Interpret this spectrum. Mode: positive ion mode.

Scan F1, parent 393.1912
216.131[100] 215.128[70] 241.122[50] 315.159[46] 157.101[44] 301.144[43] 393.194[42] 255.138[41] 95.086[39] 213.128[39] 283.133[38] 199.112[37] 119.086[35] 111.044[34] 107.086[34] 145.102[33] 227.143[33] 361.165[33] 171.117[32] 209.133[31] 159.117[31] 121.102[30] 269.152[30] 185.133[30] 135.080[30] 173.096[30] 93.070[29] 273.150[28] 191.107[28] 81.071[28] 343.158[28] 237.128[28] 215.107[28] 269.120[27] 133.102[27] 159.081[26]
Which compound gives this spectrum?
Best ion formula, uncertain: C21H29O7+. It comes off at 572 s.
Peaks: m/z 393.194 C21H29O7+ (precursor); m/z 315.159 C19H23O4+ (loss of C2H6O3); m/z 301.144 C18H21O4+ (loss of C3H8O3); m/z 273.150 C17H21O3+ (loss of C4H8O4); m/z 255.138 C17H19O2+ (loss of C4H10O5); m/z 227.143 C16H19O+ (loss of C5H10O6); m/z 215.128 C11H19O4+ (loss of C10H10O3); m/z 215.107 C14H15O2+ (loss of C7H14O5); m/z 213.128 C15H17O+ (loss of C6H12O6); m/z 209.133 C16H17+ (loss of C5H12O7); m/z 199.112 C14H15O+ (loss of C7H14O6); m/z 191.107 C12H15O2+; m/z 185.133 C14H17+; m/z 171.117 C13H15+; m/z 159.117 C12H15+; m/z 159.081 C11H11O+; m/z 157.101 C12H13+; m/z 145.102 C11H13+; m/z 135.080 C9H11O+; m/z 133.102 C10H13+; m/z 121.102 C9H13+; m/z 119.086 C9H11+; m/z 111.044 C6H7O2+; m/z 107.086 C8H11+; m/z 95.086 C7H11+; m/z 93.070 C7H9+; m/z 81.071 C6H9+

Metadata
Source given for the study: environmental samples
Mass spectrometer: Q Exactive
Preparation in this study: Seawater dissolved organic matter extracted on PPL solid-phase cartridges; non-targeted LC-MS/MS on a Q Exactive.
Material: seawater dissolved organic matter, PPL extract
Extract: PPL solid-phase extraction
Setting: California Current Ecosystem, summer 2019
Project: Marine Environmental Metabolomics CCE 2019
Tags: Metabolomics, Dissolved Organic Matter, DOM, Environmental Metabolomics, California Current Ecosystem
